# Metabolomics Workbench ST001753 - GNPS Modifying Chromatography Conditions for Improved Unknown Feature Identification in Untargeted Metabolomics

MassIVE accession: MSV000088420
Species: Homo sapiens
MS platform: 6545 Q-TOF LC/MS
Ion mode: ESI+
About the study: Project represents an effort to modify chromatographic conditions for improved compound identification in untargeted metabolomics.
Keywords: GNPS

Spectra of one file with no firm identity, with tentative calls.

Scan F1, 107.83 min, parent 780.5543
86.0967 / 963 = C5H12N+, 105.0693 / 391 = C8H9+, 118.1226 / 2458 = C6H16NO+, 146.9814 / 482, 184.0713 / 549
184.1315 / 105 = C10H18NO2+, 226.9490 / 196, 245.2245 / 568 = C18H29+, 276.1623 / 229, 276.1961 / 120 = C17H26NO2+
331.9160 / 185, 358.3099 / 326 = C24H40NO+, 362.9251 / 793, 440.8372 / 580, 455.4095 / 147 = C28H55O4+
483.4212 / 566 = C33H55O2+, 493.4177 / 179, 509.4608 / 189, 510.4529 / 109 = C31H60NO4+, 519.7297 / 193
521.4399 / 462, 575.5086 / 419, 576.1844 / 195, 576.4926 / 100, 597.4818 / 1384
598.4763 / 385, 598.5554 / 181 = C40H72NO2+ (C4H7O6P lost), 604.5319 / 301 = C38H70NO4+ (C6H9O4P lost), 702.1910 / 313, 712.3915 / 171
721.3770 / 200, 721.4719 / 2097, 722.4833 / 109, 731.0482 / 205, 739.0018 / 108
780.5480 / 10000 = C44H79NO8P+ precursor
A weak lead: PC 36:5, C44H79NO8P, [M]+.

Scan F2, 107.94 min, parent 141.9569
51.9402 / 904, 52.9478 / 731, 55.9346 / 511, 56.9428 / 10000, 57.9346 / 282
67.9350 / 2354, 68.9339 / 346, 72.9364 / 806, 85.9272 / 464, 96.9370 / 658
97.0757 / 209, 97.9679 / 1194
Reads as inorganic or metal-containing ion.

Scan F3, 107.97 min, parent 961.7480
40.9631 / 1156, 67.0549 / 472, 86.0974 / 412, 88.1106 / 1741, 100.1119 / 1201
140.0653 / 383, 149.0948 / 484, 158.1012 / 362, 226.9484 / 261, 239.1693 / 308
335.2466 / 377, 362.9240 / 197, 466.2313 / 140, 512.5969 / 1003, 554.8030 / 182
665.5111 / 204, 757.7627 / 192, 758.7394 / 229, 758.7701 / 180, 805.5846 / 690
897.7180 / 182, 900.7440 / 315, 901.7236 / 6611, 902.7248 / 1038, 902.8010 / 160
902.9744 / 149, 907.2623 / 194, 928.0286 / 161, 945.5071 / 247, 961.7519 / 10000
Precursor loses C2H4O2 to 901.7236. Small ions: 100.1119 C6H14N+, 88.1106 C5H14N+, 86.0974 C5H12N+, 67.0549 C5H7+.

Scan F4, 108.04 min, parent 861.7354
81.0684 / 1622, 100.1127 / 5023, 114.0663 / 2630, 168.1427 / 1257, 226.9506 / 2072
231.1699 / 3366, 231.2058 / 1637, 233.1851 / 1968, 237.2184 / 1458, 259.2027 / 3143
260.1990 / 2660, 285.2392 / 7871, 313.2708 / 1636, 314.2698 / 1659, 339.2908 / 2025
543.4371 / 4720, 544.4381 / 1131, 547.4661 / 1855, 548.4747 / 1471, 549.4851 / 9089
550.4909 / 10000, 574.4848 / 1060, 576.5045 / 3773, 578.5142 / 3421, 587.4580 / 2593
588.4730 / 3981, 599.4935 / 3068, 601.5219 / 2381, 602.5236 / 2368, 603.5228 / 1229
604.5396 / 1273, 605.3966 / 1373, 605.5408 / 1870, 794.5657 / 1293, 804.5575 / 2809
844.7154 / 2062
Small ions: 100.1127 C6H14N+.

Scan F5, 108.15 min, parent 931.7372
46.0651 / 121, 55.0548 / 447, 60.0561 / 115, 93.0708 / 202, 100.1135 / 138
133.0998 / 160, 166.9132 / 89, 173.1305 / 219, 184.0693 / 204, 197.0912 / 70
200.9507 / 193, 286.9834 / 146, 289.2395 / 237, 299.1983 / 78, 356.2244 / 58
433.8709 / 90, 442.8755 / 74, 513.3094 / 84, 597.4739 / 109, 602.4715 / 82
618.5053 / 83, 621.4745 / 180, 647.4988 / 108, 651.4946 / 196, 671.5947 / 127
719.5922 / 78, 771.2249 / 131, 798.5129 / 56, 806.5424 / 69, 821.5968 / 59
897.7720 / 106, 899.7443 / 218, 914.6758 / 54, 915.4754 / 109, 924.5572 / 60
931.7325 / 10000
Small ions: 93.0708 C7H9+, 55.0548 C4H7+, 46.0651 C2H8N+.

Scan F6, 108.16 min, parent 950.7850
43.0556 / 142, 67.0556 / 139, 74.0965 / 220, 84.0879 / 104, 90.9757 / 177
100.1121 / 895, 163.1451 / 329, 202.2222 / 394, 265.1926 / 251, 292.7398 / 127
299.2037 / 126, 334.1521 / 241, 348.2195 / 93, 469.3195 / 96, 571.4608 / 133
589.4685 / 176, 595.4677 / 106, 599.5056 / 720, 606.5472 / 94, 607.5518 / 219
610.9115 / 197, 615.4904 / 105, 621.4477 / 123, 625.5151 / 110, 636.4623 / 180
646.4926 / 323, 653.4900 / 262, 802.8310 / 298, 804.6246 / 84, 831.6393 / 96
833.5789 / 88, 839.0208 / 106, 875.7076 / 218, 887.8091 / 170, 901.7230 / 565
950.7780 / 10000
Small ions: 100.1121 C6H14N+, 74.0965 C4H12N+.

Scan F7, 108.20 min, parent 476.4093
45.0342 / 389, 46.0649 / 1012 = C2H8N+, 57.0697 / 1255 = C4H9+, 64.9773 / 493, 81.0357 / 377
90.9763 / 906, 111.1155 / 477 = C8H15+, 113.1283 / 256, 137.1302 / 627, 167.0691 / 4014 = C9H11O3+
171.1107 / 246, 177.0916 / 385, 179.1785 / 461 = C13H23+, 181.0817 / 454, 189.0904 / 759 = C12H13O2+
203.1026 / 980, 205.1197 / 400, 207.0970 / 1273, 221.1162 / 521 = C13H17O3+, 270.9765 / 321
291.1924 / 895, 337.8229 / 320, 361.2676 / 491, 367.8922 / 490, 370.7953 / 351
373.3126 / 380, 389.3412 / 537 = C26H45O2+ (C4H9NO lost), 396.3306 / 377, 404.3553 / 386, 413.3425 / 578 = C28H45O2+ (C2H9NO lost)
414.3524 / 348, 431.3499 / 10000 = C28H47O3+ (C2H7N lost), 432.2548 / 322, 432.3548 / 1466, 443.8058 / 338
444.7892 / 542
Tentative composition C30H54NO3+.

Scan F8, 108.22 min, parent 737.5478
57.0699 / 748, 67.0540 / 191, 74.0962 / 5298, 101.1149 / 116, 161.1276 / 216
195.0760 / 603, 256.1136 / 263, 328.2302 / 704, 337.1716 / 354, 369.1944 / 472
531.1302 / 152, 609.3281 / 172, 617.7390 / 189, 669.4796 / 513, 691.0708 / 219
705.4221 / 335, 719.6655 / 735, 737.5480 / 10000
Small ions: 74.0962 C4H12N+, 57.0699 C4H9+.

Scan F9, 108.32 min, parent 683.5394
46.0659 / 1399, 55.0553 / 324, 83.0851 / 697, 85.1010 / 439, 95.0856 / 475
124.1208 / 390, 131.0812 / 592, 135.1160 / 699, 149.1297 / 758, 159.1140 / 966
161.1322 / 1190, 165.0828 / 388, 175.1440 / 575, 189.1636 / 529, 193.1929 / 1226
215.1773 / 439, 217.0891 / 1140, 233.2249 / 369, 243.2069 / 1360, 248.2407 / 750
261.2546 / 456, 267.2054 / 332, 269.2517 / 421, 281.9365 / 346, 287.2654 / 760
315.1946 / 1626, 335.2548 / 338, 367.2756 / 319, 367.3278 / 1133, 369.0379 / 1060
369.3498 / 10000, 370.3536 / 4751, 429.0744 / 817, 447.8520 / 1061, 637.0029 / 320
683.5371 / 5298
Small ions: 161.1322 C12H17+, 83.0851 C6H11+, 46.0659 C2H8N+.

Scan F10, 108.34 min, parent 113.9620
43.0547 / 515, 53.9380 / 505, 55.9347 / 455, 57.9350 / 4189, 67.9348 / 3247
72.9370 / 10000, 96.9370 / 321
Reads as inorganic or metal-containing ion.

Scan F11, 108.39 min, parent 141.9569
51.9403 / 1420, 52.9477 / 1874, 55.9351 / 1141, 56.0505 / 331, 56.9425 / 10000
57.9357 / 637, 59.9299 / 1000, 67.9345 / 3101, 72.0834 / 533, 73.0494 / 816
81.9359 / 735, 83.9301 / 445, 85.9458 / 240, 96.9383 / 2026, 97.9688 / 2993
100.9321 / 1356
Reads as inorganic or metal-containing ion.

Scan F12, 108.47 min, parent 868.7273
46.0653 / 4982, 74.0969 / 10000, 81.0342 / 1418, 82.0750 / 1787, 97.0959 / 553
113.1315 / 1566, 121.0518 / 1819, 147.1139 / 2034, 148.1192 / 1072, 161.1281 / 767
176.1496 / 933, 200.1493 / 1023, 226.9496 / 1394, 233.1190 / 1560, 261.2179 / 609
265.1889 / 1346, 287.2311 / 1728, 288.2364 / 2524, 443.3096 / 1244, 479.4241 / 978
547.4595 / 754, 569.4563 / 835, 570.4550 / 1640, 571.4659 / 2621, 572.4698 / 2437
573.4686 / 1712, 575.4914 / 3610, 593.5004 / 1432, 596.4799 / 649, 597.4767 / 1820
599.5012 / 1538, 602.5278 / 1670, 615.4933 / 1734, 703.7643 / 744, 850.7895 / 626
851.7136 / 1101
Small ions: 113.1315 C8H17+, 81.0342 C5H5O+, 74.0969 C4H12N+, 46.0653 C2H8N+.

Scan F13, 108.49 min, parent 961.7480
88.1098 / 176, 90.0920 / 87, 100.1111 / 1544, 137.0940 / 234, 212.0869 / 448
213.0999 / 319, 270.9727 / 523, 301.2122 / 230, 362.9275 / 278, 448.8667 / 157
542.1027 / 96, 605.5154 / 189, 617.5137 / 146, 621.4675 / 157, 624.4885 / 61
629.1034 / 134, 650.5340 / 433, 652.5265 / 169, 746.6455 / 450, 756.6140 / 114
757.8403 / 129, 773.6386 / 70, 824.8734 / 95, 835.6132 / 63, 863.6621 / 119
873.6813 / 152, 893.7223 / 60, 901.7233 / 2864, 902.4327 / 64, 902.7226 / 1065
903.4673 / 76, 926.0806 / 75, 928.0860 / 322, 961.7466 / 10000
Precursor loses C2H4O2 to 901.7233. Small ions: 100.1111 C6H14N+.

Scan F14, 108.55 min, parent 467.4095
43.0538 / 1407 = C3H7+, 46.0651 / 1133, 55.0531 / 2620 = C4H7+, 57.0691 / 4480 = C4H9+, 71.0860 / 5938 = C5H11+
81.0703 / 6880 = C6H9+, 83.0851 / 2095 = C6H11+, 85.1018 / 6030 = C6H13+, 88.9710 / 1326, 90.9730 / 603
91.0427 / 518, 95.0861 / 6846 = C7H11+, 109.1024 / 1954, 118.9909 / 760, 119.0048 / 296
121.0501 / 1151 = C4H9O4+, 123.0419 / 2330, 123.1190 / 608, 132.0733 / 1240, 137.0548 / 850
155.1453 / 1805, 191.0723 / 264, 194.9253 / 688, 207.0984 / 643, 211.2032 / 1331
263.8958 / 366, 268.9269 / 1288, 287.9268 / 384, 339.1615 / 480, 359.7921 / 695
361.1560 / 1382, 363.7859 / 1010, 389.1595 / 440, 393.8401 / 768, 464.7271 / 451
467.4076 / 10000 = C29H55O4+ precursor
Tentative composition C29H55O4+.

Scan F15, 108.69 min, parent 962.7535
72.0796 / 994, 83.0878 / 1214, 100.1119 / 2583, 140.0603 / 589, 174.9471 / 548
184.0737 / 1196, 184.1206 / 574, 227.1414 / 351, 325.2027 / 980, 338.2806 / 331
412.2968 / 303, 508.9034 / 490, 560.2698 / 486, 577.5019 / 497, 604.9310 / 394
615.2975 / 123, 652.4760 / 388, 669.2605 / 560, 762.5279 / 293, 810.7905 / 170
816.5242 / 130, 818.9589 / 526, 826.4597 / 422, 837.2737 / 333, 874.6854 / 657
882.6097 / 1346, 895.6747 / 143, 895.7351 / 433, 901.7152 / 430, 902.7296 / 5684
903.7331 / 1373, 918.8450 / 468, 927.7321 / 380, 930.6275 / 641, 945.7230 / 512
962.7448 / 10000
Precursor loses C2H4O2 to 902.7296. Small ions: 100.1119 C6H14N+, 72.0796 C4H10N+.

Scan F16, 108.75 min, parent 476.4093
46.0664 / 1837, 109.1007 / 689 = C8H13+, 126.9462 / 713, 127.9576 / 1054, 135.0014 / 1068
144.1492 / 1016, 151.0765 / 698, 160.9716 / 496, 165.0540 / 803 = C9H9O3+, 165.0862 / 693
167.0338 / 715, 167.0702 / 5840 = C9H11O3+, 193.0860 / 2764 = C11H13O3+, 201.8597 / 446, 207.0951 / 1172
209.1163 / 1219 = C12H17O3+, 221.1095 / 803, 235.1321 / 583 = C14H19O3+, 237.1497 / 659 = C14H21O3+, 249.1440 / 1720
263.1649 / 668 = C16H23O3+, 277.2909 / 590, 305.2104 / 1093 = C19H29O3+ (C11H25N lost), 307.8688 / 610, 319.2241 / 423 = C20H31O3+ (C10H23N lost)
330.8398 / 381, 339.8442 / 346, 351.8233 / 367, 362.2164 / 482, 413.3365 / 2002
419.2764 / 467, 425.8244 / 1681, 431.3534 / 10000 = C28H47O3+ (C2H7N lost), 432.3503 / 471, 432.4378 / 570
433.2025 / 342
Tentative composition C30H54NO3+.
